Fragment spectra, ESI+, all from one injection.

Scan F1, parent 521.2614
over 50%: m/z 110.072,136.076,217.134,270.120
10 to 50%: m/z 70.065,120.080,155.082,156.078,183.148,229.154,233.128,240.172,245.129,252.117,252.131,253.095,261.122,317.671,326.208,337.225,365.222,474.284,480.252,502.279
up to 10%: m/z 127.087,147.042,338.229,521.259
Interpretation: C25H37N4O8+; most likely C25H36N4O8 as [M+H]+. No structure assigned. A better scan would help confirm this. Elutes at 230 s.
Ranked candidates for C25H36N4O8 [M+H]+: 7% CCC(C)C(NC(=O)C(CCC(=O)O)NC(=O)C1CCCN1C(=O)C(N)Cc1ccc(O)cc1)C(=O)O (in silico) | 6% CC(C)CC(NC(=O)C(CCC(=O)O)NC(=O)C1CCCN1C(=O)C(N)Cc1ccc(O)cc1)C(=O)O (in silico) | 87% not listed

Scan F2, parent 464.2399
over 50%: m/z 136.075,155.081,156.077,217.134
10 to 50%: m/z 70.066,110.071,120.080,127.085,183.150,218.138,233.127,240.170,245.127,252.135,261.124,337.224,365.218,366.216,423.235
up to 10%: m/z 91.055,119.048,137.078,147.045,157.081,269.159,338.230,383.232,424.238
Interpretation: By mass alone: 156.077 C6H10N3O2+, 120.080 C8H10N+, 110.071 C5H8N3+. No confident formula. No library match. Elutes at 233 s.

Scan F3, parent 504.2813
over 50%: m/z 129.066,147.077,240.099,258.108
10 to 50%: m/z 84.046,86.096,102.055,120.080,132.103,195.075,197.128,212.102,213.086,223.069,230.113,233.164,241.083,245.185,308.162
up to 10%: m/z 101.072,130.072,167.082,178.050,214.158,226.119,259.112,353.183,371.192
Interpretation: Fragment formulas: 258.108 C10H16N3O5+, 240.099 C10H14N3O4+, 147.077 C5H11N2O3+, 129.066 C5H9N2O2+. Best ion formula, uncertain: C25H38N5O6+. Elutes at 216 s.

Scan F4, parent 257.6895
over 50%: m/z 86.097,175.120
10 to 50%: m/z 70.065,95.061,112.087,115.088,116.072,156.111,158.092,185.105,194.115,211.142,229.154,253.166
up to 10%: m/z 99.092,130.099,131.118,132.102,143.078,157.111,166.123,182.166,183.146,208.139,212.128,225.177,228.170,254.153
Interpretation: No confident formula. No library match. Elutes at 224 s.

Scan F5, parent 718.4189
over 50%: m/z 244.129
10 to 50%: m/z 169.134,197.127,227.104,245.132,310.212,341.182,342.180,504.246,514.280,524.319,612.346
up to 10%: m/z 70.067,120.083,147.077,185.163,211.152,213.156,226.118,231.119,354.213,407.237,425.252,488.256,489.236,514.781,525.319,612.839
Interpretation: By mass alone: 169.134 C9H17N2O+, 147.077 C5H11N2O3+. No confident formula. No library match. Elutes at 230 s.

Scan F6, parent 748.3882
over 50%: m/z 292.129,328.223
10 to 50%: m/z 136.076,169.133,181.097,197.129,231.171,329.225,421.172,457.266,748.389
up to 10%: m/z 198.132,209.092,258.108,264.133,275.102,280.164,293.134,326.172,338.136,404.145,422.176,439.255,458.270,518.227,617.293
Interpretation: Fragments: 328.223 C16H30N3O4+, 292.129 C14H18N3O4+, 231.171 C11H23N2O3+, 197.129 C10H17N2O2+, 169.133 C9H17N2O+, 136.076 C8H10NO+. Tentatively CC(C)CC(NC(=O)C(NC(=O)C1CCCN1C(=O)C(CCC(=O)O)NC(=O)C(CCC(N)=O)NC(=O)C(N)Cc1ccc(O)cc1)C(C)C)C(=O)O or a related isomer (C35H53N7O11, [M+H]+). Class: Carboxylic acids and derivatives. Elutes at 227 s.
Ranked candidates for C35H53N7O11 [M+H]+: 52% CC(C)CC(NC(=O)C(NC(=O)C1CCCN1C(=O)C(CCC(=O)O)NC(=O)C(CCC(N)=O)NC(=O)C(N)Cc1ccc(O)cc1)C(C)C)C(=O)O | 48% not listed

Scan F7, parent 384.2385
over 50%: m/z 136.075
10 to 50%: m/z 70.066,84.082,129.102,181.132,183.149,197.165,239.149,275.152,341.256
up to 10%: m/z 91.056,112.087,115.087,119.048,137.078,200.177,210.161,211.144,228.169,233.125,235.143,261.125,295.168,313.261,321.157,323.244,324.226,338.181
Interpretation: By mass alone: 129.102 C6H13N2O+, 115.087 C5H11N2O+, 112.087 C5H10N3+. No confident formula. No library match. Elutes at 237 s.

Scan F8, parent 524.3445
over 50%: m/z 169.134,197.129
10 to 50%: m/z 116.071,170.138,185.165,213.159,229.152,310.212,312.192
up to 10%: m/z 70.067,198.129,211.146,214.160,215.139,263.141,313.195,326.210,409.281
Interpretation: Fragments: 197.129 C10H17N2O2+, 185.165 C10H21N2O+, 169.134 C9H17N2O+. Tentatively CC(C)CC(NC(=O)C(N)C(C)C)C(=O)N1CCCC1C(=O)NC(C(=O)N1CCCC1C(=O)O)C(C)C or a related isomer (C26H45N5O6, [M+H]+). Class: Polypeptides. Elutes at 234 s.
Ranked candidates for C26H45N5O6 [M+H]+: 58% CC(C)CC(NC(=O)C(N)C(C)C)C(=O)N1CCCC1C(=O)NC(C(=O)N1CCCC1C(=O)O)C(C)C | 3% CCC(C)C(NC(=O)C(N)C(C)C)C(=O)N1CCCC1C(=O)NC(C(=O)N1CCCC1C(=O)O)C(C)C (in silico) | 39% not listed

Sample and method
Source given for the study: food metagenome
Instrument: maXis
Material: food and beverage
Method: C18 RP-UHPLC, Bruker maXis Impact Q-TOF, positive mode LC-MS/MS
Extract: ethanol
Data set: Global Foodomics dataset 3500
